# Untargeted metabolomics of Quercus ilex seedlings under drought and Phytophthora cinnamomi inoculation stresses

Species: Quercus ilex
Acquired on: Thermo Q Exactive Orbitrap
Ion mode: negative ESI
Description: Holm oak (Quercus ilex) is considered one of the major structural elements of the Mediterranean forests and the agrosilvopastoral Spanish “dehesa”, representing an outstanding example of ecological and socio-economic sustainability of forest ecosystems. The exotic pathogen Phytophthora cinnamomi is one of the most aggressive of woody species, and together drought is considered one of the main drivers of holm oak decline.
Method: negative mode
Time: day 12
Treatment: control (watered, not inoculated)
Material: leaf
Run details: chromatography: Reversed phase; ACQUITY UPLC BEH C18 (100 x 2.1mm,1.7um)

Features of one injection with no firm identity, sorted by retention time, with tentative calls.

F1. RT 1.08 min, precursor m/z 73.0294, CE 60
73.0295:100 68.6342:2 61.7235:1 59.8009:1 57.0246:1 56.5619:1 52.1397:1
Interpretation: Best ion formula, uncertain: C3H5O2-. Possibly formed in the source.

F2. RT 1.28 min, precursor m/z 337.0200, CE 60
169.0140:60[C7H5O5-] 166.9987:27 125.0245:69[C6H5O3-] 123.0088:93 96.9697:56 96.9600:16 95.0139:58[C5H3O2-] 79.0189:9[C5H3O-] 78.9591:100 67.0190:11[C4H3O-]
Interpretation: Best ion formula, uncertain: C14H9O10-. Estimated probability 0.79.

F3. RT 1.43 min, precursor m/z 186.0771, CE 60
186.0775:100[C8H12NO4- precursor] 142.0876:13[C7H12NO2- loss of CO2] 103.9062:8 84.0454:30[C4H6NO-] 78.9591:15 56.0007:7
Interpretation: Likely formula C8H13NO4 ([M-H]-, ion C8H12NO4-). Estimated probability 0.89.

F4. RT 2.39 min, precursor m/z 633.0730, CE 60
535.8528:14 300.9990:100 275.0195:45[C13H7O7-] 257.0089:15 249.0418:38 228.0260:19 201.0202:16 145.0296:18[C9H5O2-] 141.9075:15 125.0245:16[C6H5O3-]
Interpretation: Likely formula C27H22O18 ([M-H]-, ion C27H21O18-). Class: Tannins. Estimated probability 1.00.
Structure candidates for C27H22O18 [M-H]-, most likely first: Corilagin, O=C(OC1OC2COC(=O)c3cc(O)c(O)c(O)c3-c3c(cc(O)c(O)c3O)C(=O)OC(C2O)C1O)c1cc(O)c(O)c(O)c1 0.30; O=CC1OC(=O)c2cc(O)c(O)c(O)c2-c2c(cc(O)c(O)c2O)C(=O)OC1C(O)C(O)COC(=O)c1cc(O)c(O)c(O)c1 0.06; Hippomannin A, O=CC(OC(=O)c1cc(O)c(O)c(O)c1)C(O)C1OC(=O)c2cc(O)c(O)c(O)c2-c2c(cc(O)c(O)c2O)C(=O)OCC1O 0.06; Strictinin, O=C(OC1OC2COC(=O)c3cc(O)c(O)c(O)c3-c3c(cc(O)c(O)c3O)C(=O)OC2C(O)C1O)c1cc(O)c(O)c(O)c1 0.04; sanguiin h4, O=C(OC1OC(CO)C(O)C2OC(=O)c3cc(O)c(O)c(O)c3-c3c(cc(O)c(O)c3O)C(=O)OC12)c1cc(O)c(O)c(O)c1 0.04; not listed 0.50

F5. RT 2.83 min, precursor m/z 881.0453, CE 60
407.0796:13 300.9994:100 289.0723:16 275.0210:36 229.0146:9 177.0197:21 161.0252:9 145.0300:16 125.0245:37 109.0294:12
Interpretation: Small ions: 125.0245 C6H5O3-, 109.0294 C6H5O2-.

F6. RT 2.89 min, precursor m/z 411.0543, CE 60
365.0494:75[C14H14NaO10- loss of CH2O2] 191.0567:14[C7H11O6-] 190.9959:14[C7H4NaO5-] 173.0457:22[C7H9O5-] 169.0148:83[C7H5O5-] 125.0243:100[C6H5O3-] 124.0165:46[C6H4O3-•] 107.0141:27 93.0346:35[C6H5O-] 87.0090:13[C3H3O3-]
Interpretation: Best ion formula, uncertain: C15H16NaO12-. This ion alone may not settle the call. Estimated probability 0.84.

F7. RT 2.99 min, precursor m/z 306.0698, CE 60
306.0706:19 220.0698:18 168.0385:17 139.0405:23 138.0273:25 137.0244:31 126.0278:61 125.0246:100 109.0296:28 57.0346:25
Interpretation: [M-H]- of C15H14O7, probably Epigallocatechin, Oc1cc(O)c2c(c1)OC(c1cc(O)c(O)c(O)c1)C(O)C2. The selected precursor is its M+1 isotope peak. Estimated probability 0.77.

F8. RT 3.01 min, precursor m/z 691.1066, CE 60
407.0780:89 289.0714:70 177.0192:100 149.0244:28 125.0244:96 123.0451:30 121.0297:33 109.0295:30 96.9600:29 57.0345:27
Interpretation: Small ions: 125.0244 C6H5O3-, 123.0451 C7H7O2-, 109.0295 C6H5O2-, 57.0345 C3H5O-.

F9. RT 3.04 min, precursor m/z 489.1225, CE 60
452.9148:4 165.0562:8[C9H9O3-] 150.0314:4 112.9856:60[C2H2NaO4-] 92.8963:3 68.9958:100[CH2NaO2-] 65.9949:3
Interpretation: Best ion formula, uncertain: C18H26NaO14-. This ion alone may not settle the call. Estimated probability 0.83.

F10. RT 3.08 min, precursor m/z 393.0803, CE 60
295.1037:100[C11H19O9- loss of H3PO4] 124.0167:14[C6H4O3-•] 119.0350:14[C4H7O4-] 101.0245:13[C4H5O3-] 96.9599:12 89.0243:27[C3H5O3-] 78.9591:31[O3P-] 71.0139:37[C3H3O2-] 68.9957:20 59.0139:95[C2H3O2-]
Interpretation: Likely formula C11H23O13P ([M-H]-, ion C11H22O13P-). Estimated probability 0.80.

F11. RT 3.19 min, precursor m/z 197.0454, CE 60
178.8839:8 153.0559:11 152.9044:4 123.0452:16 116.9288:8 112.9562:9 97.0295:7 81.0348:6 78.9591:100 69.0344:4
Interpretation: Best ion formula, uncertain: C9H9O5-. This ion alone may not settle the call. Some main peaks are unassigned, so the spectrum may be mixed. The spectrum may be mixed.

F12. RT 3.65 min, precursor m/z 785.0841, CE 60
300.9994:100 275.0203:38[C13H7O7-] 257.0092:8 249.0411:29[C12H9O6-] 229.0141:13 203.0354:8[C11H7O4-] 201.0192:10 169.0147:12[C7H5O5-] 145.0297:17[C9H5O2-] 125.0244:17[C6H5O3-]
Interpretation: Likely formula C34H26O22 ([M-H]-, ion C34H25O22-). Class: Tannins. Estimated probability 0.97.
Structure candidates for C34H26O22 [M-H]-, most likely first: Tellimagrandin I, O=CC(OC(=O)c1cc(O)c(O)c(O)c1)C(OC(=O)c1cc(O)c(O)c(O)c1)C1OC(=O)c2cc(O)c(O)c(O)c2-c2c(cc(O)c(O)c2O)C(=O)OCC1O 0.09; O=C(OCC1OC(OC(=O)c2cc(O)c(O)c(O)c2)C(O)C2OC(=O)c3cc(O)c(O)c(O)c3-c3c(cc(O)c(O)c3O)C(=O)OC12)c1cc(O)c(O)c(O)c1 0.06; not listed 0.85

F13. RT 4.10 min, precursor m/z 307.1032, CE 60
276.7263:18 212.9060:16 195.0104:15 99.0454:100[C5H7O2-] 80.0957:12 78.9592:28 59.0138:18[C2H3O2-]
Interpretation: Best ion formula, uncertain: C12H19O9-. Estimated probability 0.84.
Structure candidates for C11H18O7 [M+HCOO]-, most likely first: CC(C)=CC(=O)OC1OC(CO)C(O)C(O)C1O 0.11; CC=C(C)C(=O)OC1OC(CO)C(O)C(O)C1O (in silico) 0.05; CCC=CC(=O)OC1OC(CO)C(O)C(O)C1O (in silico) 0.03; not listed 0.81

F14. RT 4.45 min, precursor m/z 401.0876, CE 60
289.0718:66[C15H13O6-] 245.0833:27 183.0024:19 149.0249:23[C8H5O3-] 137.0245:100[C7H5O3-] 135.0455:19[C8H7O2-] 125.0243:19[C6H5O3-] 123.0455:59[C7H7O2-] 109.0295:98[C6H5O2-] 93.0346:58[C6H5O-]
Interpretation: Likely formula C20H18O9 ([M-H]-, ion C20H17O9-). Class: Flavonoids. Estimated probability 0.83.

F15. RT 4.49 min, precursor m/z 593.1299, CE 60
289.0722:84[C15H13O6-] 203.0694:41 165.0187:40[C8H5O4-] 161.0246:60[C9H5O3-] 141.0192:55[C6H5O4-] 137.0244:69[C7H5O3-] 125.0247:81[C6H5O3-] 123.0452:77[C7H7O2-] 109.0297:100[C6H5O2-] 68.9955:40
Interpretation: Best ion formula, uncertain: C30H25O13-. Estimated probability 0.82.
Structure candidates for C30H26O13 [M-H]-, most likely first: Procyanidin, Oc1cc(O)c2c(c1)OC(c1ccc(O)c(O)c1)C(OC1(c3ccc(O)c(O)c3)Oc3cc(O)cc(O)c3C(O)C1O)C2 0.11; not listed 0.89

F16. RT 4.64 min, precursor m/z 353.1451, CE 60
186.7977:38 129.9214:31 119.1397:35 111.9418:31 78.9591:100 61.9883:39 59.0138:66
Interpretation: Best ion formula, uncertain: C14H25O10-. This ion alone may not settle the call. Some main peaks are unassigned, so the spectrum may be mixed.

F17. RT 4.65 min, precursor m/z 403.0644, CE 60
112.9856:44[C2H2NaO4-] 101.9762:4 68.9958:100[CH2NaO2-]
Interpretation: Best ion formula, uncertain: C17H16NaO10-. This ion alone may not settle the call. Estimated probability 0.88.

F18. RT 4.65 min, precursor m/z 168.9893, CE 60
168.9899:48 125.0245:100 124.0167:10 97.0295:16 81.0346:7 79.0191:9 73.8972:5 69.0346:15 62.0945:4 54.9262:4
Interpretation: Unknown.

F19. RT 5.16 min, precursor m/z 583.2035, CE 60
357.1349:69[C20H21O6-] 342.1113:70[C19H18O6-•] 327.0879:66[C18H15O6-] 326.1164:49[C19H18O5-•] 312.1011:19[C18H16O5-•] 311.0927:100[C18H15O5-] 283.0981:29[C17H15O4-] 167.0713:31[C9H11O3-] 112.9857:38 68.9957:60
Interpretation: Best ion formula, uncertain: C27H35O14-. Estimated probability 0.68.

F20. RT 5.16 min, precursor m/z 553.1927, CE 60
327.1241:100[C19H19O5-] 312.1005:84[C18H16O5-•] 311.0928:29[C18H15O5-] 296.1044:21 295.0982:15[C18H15O4-] 283.0984:19[C17H15O4-] 256.1113:20[C16H16O3-•] 89.0247:17[C3H5O3-] 71.0138:14[C3H3O2-] 59.0140:25[C2H3O2-]
Interpretation: Best ion formula, uncertain: C26H33O13-. Estimated probability 0.84.

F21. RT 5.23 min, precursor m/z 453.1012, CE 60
267.0727:100[C9H15O9-] 249.0620:51[C9H13O8-] 113.0247:21[C5H5O3-] 96.9697:47 91.0554:52[C7H7-] 85.0297:24[C4H5O2-] 78.9592:62 75.0087:21[C2H3O3-] 71.0138:43[C3H3O2-] 59.0138:47[C2H3O2-]
Interpretation: Best ion formula, uncertain: C18H22NaO12-. Class: Organooxygen compounds. This ion alone may not settle the call. Estimated probability 0.90.

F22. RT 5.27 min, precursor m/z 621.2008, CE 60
599.4087:4 425.6701:5 265.7487:5 167.9413:3 133.1217:3 112.9857:81[C2H2NaO4-] 96.9698:6 78.9591:10 68.9958:100[CH2NaO2-]
Interpretation: Best ion formula, uncertain: C24H38NaO17-. This ion alone may not settle the call. Estimated probability 0.73.

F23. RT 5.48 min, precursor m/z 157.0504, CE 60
113.0610:100[C6H9O2- loss of CO2] 90.0130:7 86.0223:7 78.9590:22
Interpretation: Likely formula C7H10O4 ([M-H]-, ion C7H9O4-). Estimated probability 0.89.
Structure candidates for C7H10O4 [M-H]-, most likely first: 4-oxo-3-propan-2-yloxetane-2-carboxylic acid, CC(C)C1C(=O)OC1C(=O)O 0.06; 3,5-dimethyl-2-oxooxolane-3-carboxylic acid, CC1CC(C)(C(=O)O)C(=O)O1 0.04; not listed 0.90

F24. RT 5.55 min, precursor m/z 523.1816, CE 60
327.1238:100[C19H19O5-] 312.1004:74[C18H16O5-•] 311.0925:23[C18H15O5-] 296.1049:16[C18H16O4-•] 295.0984:14[C18H15O4-] 256.1105:19[C16H16O3-•] 183.1026:27[C10H15O3-] 89.0245:42[C3H5O3-] 71.0139:29[C3H3O2-] 59.0139:55[C2H3O2-]
Interpretation: Best ion formula, uncertain: C25H31O12-. Estimated probability 0.80. The spectrum may be mixed.

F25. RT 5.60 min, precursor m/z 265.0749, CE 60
265.0753:100[C10H17O6S- precursor] 185.1184:11[C10H17O3- loss of SO3] 149.0972:12 115.0764:5[C6H11O2-] 96.9602:15[HO4S-] 87.0452:10[C4H7O2-] 85.0660:6[C5H9O-] 80.9652:8[HO3S-] 79.9575:4 57.0345:2[C3H5O-]
Interpretation: Best ion formula, uncertain: C10H17O6S-. Estimated probability 0.77.

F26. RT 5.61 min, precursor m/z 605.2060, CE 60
165.0560:4[C9H9O3-] 150.0326:3 112.9857:94[C2H2NaO4-] 96.9696:6 78.9592:7 68.9958:100[CH2NaO2-]
Interpretation: Best ion formula, uncertain: C24H38NaO16-. This ion alone may not settle the call. Estimated probability 0.85.

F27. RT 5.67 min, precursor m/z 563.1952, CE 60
112.9857:71[C2H2NaO4-] 68.9958:100[CH2NaO2-]
Interpretation: Best ion formula, uncertain: C22H36NaO15-. This ion alone may not settle the call. Estimated probability 0.77.

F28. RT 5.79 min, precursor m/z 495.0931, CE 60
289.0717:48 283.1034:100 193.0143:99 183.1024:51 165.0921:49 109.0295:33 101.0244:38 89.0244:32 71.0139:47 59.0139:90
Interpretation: Small ions: 165.0921 C10H13O2-, 109.0295 C6H5O2-, 101.0244 C4H5O3-, 89.0244 C3H5O3-, 71.0139 C3H3O2-, 59.0139 C2H3O2-. Often a marker: 89.0244 (lactate); isomers are possible. The spectrum may be mixed.

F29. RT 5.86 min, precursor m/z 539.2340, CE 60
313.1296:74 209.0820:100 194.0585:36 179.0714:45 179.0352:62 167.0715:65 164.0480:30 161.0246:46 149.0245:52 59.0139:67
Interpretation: Tentative formulas, best first: C23H39O14- (93% of fragment height). Assuming C23H39O14-: assigned ions: 313.1296 C15H21O7-, 209.0820 C11H13O4-, 179.0714 C10H11O3-, 179.0352 C9H7O4-, 167.0715 C9H11O3-, 161.0246 C9H5O3-, 149.0245 C8H5O3-, 59.0139 C2H3O2-. The spectrum may be mixed.

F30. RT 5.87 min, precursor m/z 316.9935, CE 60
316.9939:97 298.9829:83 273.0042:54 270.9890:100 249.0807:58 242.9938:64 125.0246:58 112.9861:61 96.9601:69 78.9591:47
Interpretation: Composition C14H5O9-; not identified further.

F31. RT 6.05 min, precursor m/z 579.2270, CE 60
112.9857:52[C2H2NaO4-] 68.9958:100[CH2NaO2-]
Interpretation: Likely formula C22H40O13 ([M-H+HCOONa]-, ion C23H40NaO15-). This ion alone may not settle the call. Estimated probability 0.84.

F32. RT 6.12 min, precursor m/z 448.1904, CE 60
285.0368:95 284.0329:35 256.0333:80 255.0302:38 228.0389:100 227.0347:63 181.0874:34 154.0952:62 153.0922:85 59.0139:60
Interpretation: Small ions: 153.0922 C9H13O2-, 59.0139 C2H3O2-.

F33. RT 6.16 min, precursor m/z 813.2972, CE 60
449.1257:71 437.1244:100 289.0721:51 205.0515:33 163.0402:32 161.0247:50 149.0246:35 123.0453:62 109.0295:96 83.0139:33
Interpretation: Small ions: 123.0453 C7H7O2-, 109.0295 C6H5O2-, 83.0139 C4H3O2-.

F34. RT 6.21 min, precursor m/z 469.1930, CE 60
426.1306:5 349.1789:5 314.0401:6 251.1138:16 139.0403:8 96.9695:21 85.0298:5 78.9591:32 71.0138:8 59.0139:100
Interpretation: Small ions: 139.0403 C7H7O3-, 85.0298 C4H5O2-, 71.0138 C3H3O2-, 59.0139 C2H3O2-.
